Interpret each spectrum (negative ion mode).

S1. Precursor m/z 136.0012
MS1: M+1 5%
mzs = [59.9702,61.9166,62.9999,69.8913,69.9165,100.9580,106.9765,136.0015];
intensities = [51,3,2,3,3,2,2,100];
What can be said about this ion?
Likely inorganic or metal-containing ion. Estimated probability 0.65. RT 3.6 min.

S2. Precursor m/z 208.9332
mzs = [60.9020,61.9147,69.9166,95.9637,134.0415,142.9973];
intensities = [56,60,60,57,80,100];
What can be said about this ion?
Likely inorganic or metal-containing ion. Estimated probability 0.65. RT 9.0 min.

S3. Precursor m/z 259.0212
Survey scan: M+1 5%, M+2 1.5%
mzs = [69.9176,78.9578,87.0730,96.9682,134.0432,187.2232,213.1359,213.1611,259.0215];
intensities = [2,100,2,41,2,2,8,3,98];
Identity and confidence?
C6H12O9P-; most likely C6H13O9P as [M-H]-. No structure assigned. RT 12.8 min.

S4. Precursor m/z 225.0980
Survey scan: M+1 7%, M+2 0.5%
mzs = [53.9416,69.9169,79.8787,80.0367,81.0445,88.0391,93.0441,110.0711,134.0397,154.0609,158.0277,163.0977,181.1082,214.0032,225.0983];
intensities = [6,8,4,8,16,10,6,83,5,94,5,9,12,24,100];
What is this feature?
Mass differences fit CO2 to 181.1082. RT 13.8 min.

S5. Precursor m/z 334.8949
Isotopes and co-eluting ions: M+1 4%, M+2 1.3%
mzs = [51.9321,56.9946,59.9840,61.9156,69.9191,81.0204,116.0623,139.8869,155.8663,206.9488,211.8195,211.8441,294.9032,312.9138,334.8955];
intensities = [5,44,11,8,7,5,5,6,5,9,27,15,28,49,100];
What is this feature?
Likely inorganic or metal-containing ion. Estimated probability 0.65. RT 22.1 min.

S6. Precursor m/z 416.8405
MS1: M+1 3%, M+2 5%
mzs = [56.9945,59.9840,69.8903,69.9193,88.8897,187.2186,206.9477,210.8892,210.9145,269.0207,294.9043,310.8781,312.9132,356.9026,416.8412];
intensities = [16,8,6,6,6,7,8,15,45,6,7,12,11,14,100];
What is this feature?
Likely inorganic or metal-containing ion. Estimated probability 0.65. RT 22.2 min.

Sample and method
Species: Mus musculus
Mass spectrometer: Thermo Q Exactive Orbitrap
Preparation in this study: Retinas extracted in 80% methanol with isotope-labelled amino acid standards, bead homogenized, dried, reconstituted in water. Z-HILIC/pHILIC column, pH 9 gradient, Q Exactive Orbitrap with polarity switching.
Health: oxygen-induced retinopathy
Material: retina
Treatment: L-serine
Time: postnatal day 17
Dose: 0.6 ug/g body weight
Strain: C57BL/6J
Data set: Exogenous L-serine supply protects against retinopathy of prematurity in a murine model
